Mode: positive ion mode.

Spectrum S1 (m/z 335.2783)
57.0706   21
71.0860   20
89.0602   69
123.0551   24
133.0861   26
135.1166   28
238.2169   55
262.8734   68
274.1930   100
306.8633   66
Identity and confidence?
Best ion formula, uncertain: C18H39O5+. Much of the strong signal is not assigned to this ion. Observed at 11.0 min.

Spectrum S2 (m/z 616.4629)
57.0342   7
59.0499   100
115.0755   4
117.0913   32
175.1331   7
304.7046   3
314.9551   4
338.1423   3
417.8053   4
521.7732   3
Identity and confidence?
[M+NH4]+ of C30H62O11; best candidate, uncertain: PPG (10), CC(O)COC(C)COC(C)COC(C)COC(C)COC(C)COC(C)COC(C)COC(C)COC(C)CO. Likely class: Organooxygen compounds. Observed at 11.0 min.
Assigned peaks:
- m/z 175.1331 C9H19O3+
- m/z 117.0913 C6H13O2+
- m/z 115.0755 C6H11O2+
- m/z 59.0499 C3H7O+
- m/z 57.0342 C3H5O+
Possible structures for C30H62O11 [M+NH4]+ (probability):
- PPG (10), CC(O)COC(C)COC(C)COC(C)COC(C)COC(C)COC(C)COC(C)COC(C)COC(C)CO (0.57)
- CC(O)COC(C)COC(C)COC(C)COC(C)COCC(C)OCC(C)OCC(C)OCC(C)OCC(C)O (0.06)
- something else (0.37)

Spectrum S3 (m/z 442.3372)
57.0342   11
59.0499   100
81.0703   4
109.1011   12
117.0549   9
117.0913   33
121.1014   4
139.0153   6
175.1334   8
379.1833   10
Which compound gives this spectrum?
Likely PPG (7), CC(O)COC(C)COC(C)COC(C)COC(C)COC(C)COC(C)CO or a close isomer (C21H44O8, [M+NH4]+). Observed at 10.9 min.
Assigned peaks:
- m/z 175.1334 C9H19O3+
- m/z 117.0913 C6H13O2+
- m/z 117.0549 C5H9O3+
- m/z 109.1011 C8H13+
- m/z 59.0499 C3H7O+
- m/z 57.0342 C3H5O+
Possible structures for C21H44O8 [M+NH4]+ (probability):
- PPG (7), CC(O)COC(C)COC(C)COC(C)COC(C)COC(C)COC(C)CO (0.33)
- CC(O)COCC(C)OCC(C)OCC(C)OCC(C)OCC(C)OCC(C)O (0.06)
- something else (0.61)

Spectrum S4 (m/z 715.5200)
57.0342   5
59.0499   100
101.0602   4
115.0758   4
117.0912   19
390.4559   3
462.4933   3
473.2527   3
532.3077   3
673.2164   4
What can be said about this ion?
[M+H]+ of C36H74O13, probably PPG (12), CC(O)COC(C)COC(C)COC(C)COC(C)COC(C)COC(C)COC(C)COC(C)COC(C)COC(C)COC(C)CO. Observed at 11.3 min.
Assigned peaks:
- m/z 117.0912 C6H13O2+
- m/z 115.0758 C6H11O2+
- m/z 101.0602 C5H9O2+
- m/z 59.0499 C3H7O+
- m/z 57.0342 C3H5O+
Possible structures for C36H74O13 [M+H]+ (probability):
- PPG (12), CC(O)COC(C)COC(C)COC(C)COC(C)COC(C)COC(C)COC(C)COC(C)COC(C)COC(C)COC(C)CO (0.89)
- something else (0.11)

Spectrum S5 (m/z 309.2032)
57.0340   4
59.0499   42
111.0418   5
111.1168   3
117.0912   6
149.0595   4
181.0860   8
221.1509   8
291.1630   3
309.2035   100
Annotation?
[M+Na]+ of C16H30O4; best candidate, uncertain: 2,2,4-Trimethyl-1,3-pentadienol diisobutyrate, CC(C)C(=O)OCC(C)(C)C(OC(=O)C(C)C)C(C)C. Observed at 10.8 min.
Assigned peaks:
- m/z 309.2035 C16H30NaO4+ precursor
- m/z 221.1509 C12H22NaO2+ loss of C4H8O2
- m/z 117.0912 C6H13O2+
- m/z 111.1168 C8H15+
- m/z 111.0418 C4H8NaO2+
- m/z 59.0499 C3H7O+
- m/z 57.0340 C3H5O+
Possible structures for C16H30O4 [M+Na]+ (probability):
- 2,2,4-Trimethyl-1,3-pentadienol diisobutyrate, CC(C)C(=O)OCC(C)(C)C(OC(=O)C(C)C)C(C)C (0.52)
- something else (0.48)

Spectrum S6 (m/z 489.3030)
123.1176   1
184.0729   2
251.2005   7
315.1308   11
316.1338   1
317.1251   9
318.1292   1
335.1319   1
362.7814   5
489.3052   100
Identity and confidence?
Best ion formula, uncertain: C23H46NaO9+. Another ion of the same compound would help confirm this. Observed at 11.2 min.

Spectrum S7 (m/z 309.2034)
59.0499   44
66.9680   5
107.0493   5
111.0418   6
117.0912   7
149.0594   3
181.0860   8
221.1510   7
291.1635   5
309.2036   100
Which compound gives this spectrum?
[M+Na]+ of C16H30O4; best candidate, uncertain: 2,2,4-Trimethyl-1,3-pentadienol diisobutyrate, CC(C)C(=O)OCC(C)(C)C(OC(=O)C(C)C)C(C)C. Observed at 11.2 min.
Assigned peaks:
- m/z 309.2036 C16H30NaO4+ precursor
- m/z 221.1510 C12H22NaO2+ loss of C4H8O2
- m/z 117.0912 C6H13O2+
- m/z 111.0418 C4H8NaO2+
- m/z 107.0493 C7H7O+
- m/z 59.0499 C3H7O+
Possible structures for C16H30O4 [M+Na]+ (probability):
- 2,2,4-Trimethyl-1,3-pentadienol diisobutyrate, CC(C)C(=O)OCC(C)(C)C(OC(=O)C(C)C)C(C)C (0.51)
- something else (0.49)

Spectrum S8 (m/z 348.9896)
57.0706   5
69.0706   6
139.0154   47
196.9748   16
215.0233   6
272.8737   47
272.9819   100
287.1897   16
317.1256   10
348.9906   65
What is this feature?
Likely Tris(1-chloro-2-propyl)phosphate, CC(CCl)OP(=O)(OC(C)CCl)OC(C)CCl or a close isomer (C9H18Cl3O4P, [M+Na]+). Observed at 11.1 min.

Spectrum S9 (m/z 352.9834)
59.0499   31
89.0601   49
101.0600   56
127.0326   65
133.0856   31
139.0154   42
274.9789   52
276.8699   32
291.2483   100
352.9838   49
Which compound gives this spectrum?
By mass alone: 101.0600 C5H9O2+, 89.0601 C4H9O2+. Commonly read as 89.0601 (polyethylene glycol unit), though other structures fit. Observed at 11.2 min.

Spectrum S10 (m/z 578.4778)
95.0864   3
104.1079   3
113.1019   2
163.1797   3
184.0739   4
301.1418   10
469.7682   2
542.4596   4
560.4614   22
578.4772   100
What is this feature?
Best ion formula, uncertain: C35H64NO5+. A better scan would help confirm this. Observed at 11.4 min.

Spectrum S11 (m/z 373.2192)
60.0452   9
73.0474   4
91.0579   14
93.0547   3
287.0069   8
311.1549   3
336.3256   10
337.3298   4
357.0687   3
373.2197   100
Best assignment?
By mass alone: 93.0547 C3H9O3+, 60.0452 C2H6NO+. Observed at 11.2 min.

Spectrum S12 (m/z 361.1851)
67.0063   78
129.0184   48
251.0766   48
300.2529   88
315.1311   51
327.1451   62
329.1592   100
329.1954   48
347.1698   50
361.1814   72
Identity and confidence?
Precursor loses CH4O to 329.1592. Observed at 11.3 min.

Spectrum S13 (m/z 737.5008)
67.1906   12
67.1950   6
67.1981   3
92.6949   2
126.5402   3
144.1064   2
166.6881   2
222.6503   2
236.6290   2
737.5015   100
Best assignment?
Best ion formula, uncertain: C36H74NaO13+. Another ion of the same compound would help confirm this. Observed at 11.1 min.

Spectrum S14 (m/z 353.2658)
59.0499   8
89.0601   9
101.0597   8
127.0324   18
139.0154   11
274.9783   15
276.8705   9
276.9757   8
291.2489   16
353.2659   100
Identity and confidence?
By mass alone: 101.0597 C5H9O2+, 89.0601 C4H9O2+, 59.0499 C3H7O+. Commonly read as 89.0601 (polyethylene glycol unit), though other structures fit. Observed at 11.4 min.

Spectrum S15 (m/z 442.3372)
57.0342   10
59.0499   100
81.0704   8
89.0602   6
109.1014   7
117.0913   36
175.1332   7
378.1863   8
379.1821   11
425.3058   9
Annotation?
Likely PPG (7), CC(O)COC(C)COC(C)COC(C)COC(C)COC(C)COC(C)CO or a close isomer (C21H44O8, [M+NH4]+). Observed at 11.3 min.
Assigned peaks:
- m/z 175.1332 C9H19O3+
- m/z 117.0913 C6H13O2+
- m/z 109.1014 C8H13+
- m/z 89.0602 C4H9O2+
- m/z 81.0704 C6H9+
- m/z 59.0499 C3H7O+
- m/z 57.0342 C3H5O+
Possible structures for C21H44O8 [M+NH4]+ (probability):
- PPG (7), CC(O)COC(C)COC(C)COC(C)COC(C)COC(C)COC(C)CO (0.32)
- CC(O)COCC(C)OCC(C)OCC(C)OCC(C)OCC(C)OCC(C)O (0.06)
- something else (0.62)

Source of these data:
Organism or sample type: Bathymodiolus azoricus
Mass spectrometer: Q Exactive
Preparation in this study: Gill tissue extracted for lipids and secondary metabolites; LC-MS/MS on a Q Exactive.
Sample metadata: material: gill tissue
Study: Bathymodiolus comp
Accession: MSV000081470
